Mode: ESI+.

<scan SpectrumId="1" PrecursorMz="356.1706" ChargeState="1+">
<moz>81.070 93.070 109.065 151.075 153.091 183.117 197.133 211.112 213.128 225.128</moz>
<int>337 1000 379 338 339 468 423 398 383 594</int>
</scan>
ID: Ion formula probably C17H26NO7+. Retention 5.5 min.
Assigned peaks: 81.070 = C6H9+; 93.070 = C7H9+; 109.065 = C7H9O+; 151.075 = C9H11O2+; 153.091 = C9H13O2+; 183.117 = C14H15+; 197.133 = C15H17+; 211.112 = C15H15O+; 213.128 = C15H17O+; 225.128 = C16H17O+

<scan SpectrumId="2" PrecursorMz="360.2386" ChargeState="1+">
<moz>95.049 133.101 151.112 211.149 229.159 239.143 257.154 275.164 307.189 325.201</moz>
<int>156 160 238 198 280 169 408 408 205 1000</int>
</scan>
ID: C18H34NO6+; most likely C18H30O6 as [M+NH4]+. No structure assigned. A better scan would help confirm this. Retention 5.5 min.
Assigned peaks: 95.049 = C6H7O+; 133.101 = C10H13+; 151.112 = C10H15O+; 211.149 = C16H19+; 229.159 = C16H21O+; 257.154 = C17H21O2+; 275.164 = C17H23O3+ (loss of CH11NO3); 325.201 = C18H29O5+ (loss of H2O + NH3)

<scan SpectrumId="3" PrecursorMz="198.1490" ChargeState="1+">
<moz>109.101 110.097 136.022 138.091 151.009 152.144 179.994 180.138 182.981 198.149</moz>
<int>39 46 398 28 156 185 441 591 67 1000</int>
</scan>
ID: Composition C11H20NO2+; not identified further. Retention 5.5 min.

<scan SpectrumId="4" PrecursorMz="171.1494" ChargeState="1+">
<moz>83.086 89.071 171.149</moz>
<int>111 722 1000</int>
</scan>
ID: C9H19N2O+; most likely C9H18N2O as [M+H]+. No structure assigned. Retention 5.5 min.
Assigned peaks: 83.086 = C6H11+ (loss of C3H8N2O); 89.071 = C3H9N2O+ (loss of C6H10); 171.149 = C9H19N2O+ precursor
Possible structures for C9H18N2O [M+H]+ (probability): 2-amino-N-cyclohexylpropanamide, CC(N)C(=O)NC1CCCCC1 0.04; 2-(methylamino)-N-(1-methylcyclopentyl)acetamide, CNCC(=O)NC1(C)CCCC1 0.04; 1-Cyclohexyl-3-ethylurea, CCNC(=O)NC1CCCCC1 0.04; other 0.88

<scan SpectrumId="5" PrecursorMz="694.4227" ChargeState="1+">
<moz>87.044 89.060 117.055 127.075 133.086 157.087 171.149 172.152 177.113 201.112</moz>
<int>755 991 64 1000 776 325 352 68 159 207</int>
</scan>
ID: Ion formula probably C30H64NO16+. Retention 5.5 min.
Assigned peaks: 87.044 = C4H7O2+; 89.060 = C4H9O2+; 117.055 = C5H9O3+; 127.075 = C7H11O2+; 133.086 = C6H13O3+; 157.087 = C8H13O3+; 177.113 = C8H17O4+; 201.112 = C10H17O4+

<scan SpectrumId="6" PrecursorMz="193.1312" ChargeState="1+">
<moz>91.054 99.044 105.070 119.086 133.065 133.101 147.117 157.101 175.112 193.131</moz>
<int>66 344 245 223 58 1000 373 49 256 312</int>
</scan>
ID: Composition C9H18N2NaO+; not identified further. This ion alone may not settle the call. Some main peaks are unassigned, so the spectrum may be mixed. Retention 5.6 min.

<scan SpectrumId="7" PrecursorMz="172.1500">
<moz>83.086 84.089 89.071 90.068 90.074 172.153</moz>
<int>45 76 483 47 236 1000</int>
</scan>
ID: Unknown. Retention 5.6 min.

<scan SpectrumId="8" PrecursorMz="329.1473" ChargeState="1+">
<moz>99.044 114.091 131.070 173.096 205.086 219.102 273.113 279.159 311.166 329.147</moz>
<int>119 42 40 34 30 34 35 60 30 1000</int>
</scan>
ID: C16H22N2NaO4+; most likely C16H22N2O4 as [M+Na]+. No structure assigned. Class: Carboxylic acids and derivatives. This ion alone may not settle the call. Retention 5.6 min.
Assigned peaks: 99.044 = C5H7O2+; 114.091 = C6H12NO+; 131.070 = C6H11O3+; 173.096 = C12H13O+; 205.086 = C12H13O3+; 219.102 = C13H15O3+; 273.113 = C16H17O4+ (loss of H5N2Na); 329.147 = C16H22N2NaO4+ precursor

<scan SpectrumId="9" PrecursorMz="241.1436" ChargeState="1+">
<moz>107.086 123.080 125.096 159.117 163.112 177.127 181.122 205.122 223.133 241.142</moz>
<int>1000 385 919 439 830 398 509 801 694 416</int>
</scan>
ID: C13H21O4+; most likely C13H20O4 as [M+H]+. No structure assigned. Retention 5.6 min.
Assigned peaks: 107.086 = C8H11+; 123.080 = C8H11O+; 125.096 = C8H13O+; 159.117 = C12H15+ (loss of CH6O4); 163.112 = C11H15O+ (loss of C2H6O3); 177.127 = C12H17O+ (loss of CH2O2 + H2O); 181.122 = C11H17O2+ (loss of C2H4O2); 205.122 = C13H17O2+ (loss of 2 H2O); 223.133 = C13H19O3+ (loss of H2O); 241.142 = C13H21O4+ precursor

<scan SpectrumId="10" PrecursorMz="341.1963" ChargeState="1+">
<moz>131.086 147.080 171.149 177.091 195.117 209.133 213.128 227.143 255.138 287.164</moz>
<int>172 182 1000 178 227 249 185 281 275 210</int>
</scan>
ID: Ion formula probably C18H29O6+. This ion alone may not settle the call. Retention 5.6 min.
Assigned peaks: 147.080 = C10H11O+; 177.091 = C11H13O2+; 195.117 = C15H15+; 209.133 = C16H17+; 213.128 = C15H17O+; 227.143 = C16H19O+; 255.138 = C17H19O2+ (loss of CH10O4); 287.164 = C18H23O3+ (loss of 3 H2O)

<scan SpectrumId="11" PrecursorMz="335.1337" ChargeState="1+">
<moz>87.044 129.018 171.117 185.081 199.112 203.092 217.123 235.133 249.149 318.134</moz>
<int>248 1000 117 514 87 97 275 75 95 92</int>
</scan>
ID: Ion formula probably C14H23O9+. Retention 5.6 min.
Assigned peaks: 87.044 = C4H7O2+; 129.018 = C5H5O4+; 171.117 = C13H15+; 185.081 = C9H13O4+; 203.092 = C9H15O5+

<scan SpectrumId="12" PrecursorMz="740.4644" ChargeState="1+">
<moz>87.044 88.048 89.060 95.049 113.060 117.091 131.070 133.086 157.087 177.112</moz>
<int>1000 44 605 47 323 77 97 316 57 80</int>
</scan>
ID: Tentatively HO-PEG16-OH, OCCOCCOCCOCCOCCOCCOCCOCCOCCOCCOCCOCCOCCOCCOCCOCCO (C32H66O17, [M+NH4]+). Class: Organooxygen compounds. Retention 5.6 min.
Assigned peaks: 87.044 = C4H7O2+; 89.060 = C4H9O2+; 95.049 = C6H7O+; 113.060 = C6H9O2+; 117.091 = C6H13O2+; 131.070 = C6H11O3+; 133.086 = C6H13O3+; 157.087 = C8H13O3+; 177.112 = C8H17O4+
Possible structures for C32H66O17 [M+NH4]+ (probability): HO-PEG16-OH, OCCOCCOCCOCCOCCOCCOCCOCCOCCOCCOCCOCCOCCOCCOCCOCCO 0.60; CCOC(O)COCCOCCOCCOCCOCCOCCOCCOCCOCCOCCOCCOCCOCCOCCO 0.05; other 0.35

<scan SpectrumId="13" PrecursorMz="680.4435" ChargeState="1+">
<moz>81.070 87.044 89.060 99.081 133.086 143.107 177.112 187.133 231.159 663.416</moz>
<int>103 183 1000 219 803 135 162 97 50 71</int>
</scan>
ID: [M+NH4]+ of C30H62O15; a weak lead is OCCOCCOCCOCCOCCOCCOCCCCOCCOCCOCCOCCOCCOCCOCCO or something close to it. Class: Organooxygen compounds. Retention 5.6 min.
Assigned peaks: 81.070 = C6H9+; 87.044 = C4H7O2+; 89.060 = C4H9O2+; 99.081 = C6H11O+; 133.086 = C6H13O3+; 143.107 = C8H15O2+; 177.112 = C8H17O4+; 187.133 = C10H19O3+; 231.159 = C12H23O4+; 663.416 = C30H63O15+ (loss of NH3)
Possible structures for C30H62O15 [M+NH4]+ (probability): CCOCCOCCOCCOCCOCCOCCOCCOCCOCCOCCOCCOCCOCCOCCO 0.30; OCCOCCOCCOCCOCCOCCOCCCCOCCOCCOCCOCCOCCOCCOCCO 0.17; other 0.53

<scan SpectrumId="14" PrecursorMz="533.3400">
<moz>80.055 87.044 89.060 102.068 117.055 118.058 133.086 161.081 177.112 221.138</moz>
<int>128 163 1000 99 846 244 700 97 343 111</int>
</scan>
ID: By mass alone: 161.081 C7H13O4+, 133.086 C6H13O3+, 117.055 C5H9O3+, 89.060 C4H9O2+, 87.044 C4H7O2+. Retention 5.6 min.

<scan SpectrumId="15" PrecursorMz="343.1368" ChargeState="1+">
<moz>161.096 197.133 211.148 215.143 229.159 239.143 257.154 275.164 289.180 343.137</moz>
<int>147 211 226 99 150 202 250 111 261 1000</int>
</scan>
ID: Composition C14H24NaO8+; not identified further. This ion alone may not settle the call. Some main peaks are unassigned, so the spectrum may be mixed. Retention 5.7 min.

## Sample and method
Source given for the study: environmental samples
Instrument: Q Exactive
Sample: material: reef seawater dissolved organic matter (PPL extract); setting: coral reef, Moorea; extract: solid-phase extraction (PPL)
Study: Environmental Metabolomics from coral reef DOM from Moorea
